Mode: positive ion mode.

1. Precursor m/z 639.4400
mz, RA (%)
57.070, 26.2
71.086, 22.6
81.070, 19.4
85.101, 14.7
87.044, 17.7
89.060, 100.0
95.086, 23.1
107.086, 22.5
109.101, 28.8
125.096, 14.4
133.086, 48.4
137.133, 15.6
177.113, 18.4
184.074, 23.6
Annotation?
Low-mass fragments fit 137.133 C10H17+, 109.101 C8H13+, 107.086 C8H11+, 95.086 C7H11+, 89.060 C4H9O2+, 87.044 C4H7O2+, 85.101 C6H13+, 81.070 C6H9+, 71.086 C5H11+, 57.070 C4H9+. Possible markers: 89.060 (polyethylene glycol unit). tR 5.3 min.

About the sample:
Source: Homo sapiens
Mass spectrometer: Q Exactive
Study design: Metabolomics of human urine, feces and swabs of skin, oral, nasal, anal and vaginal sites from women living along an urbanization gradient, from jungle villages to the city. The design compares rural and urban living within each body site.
Method: C18 positive ESI, Q Exactive
Material: oral cavity
Extract: ethanol-water (9:1)
Clinical group: healthy
Project: Amerindians UrbanizationGradient
Accession: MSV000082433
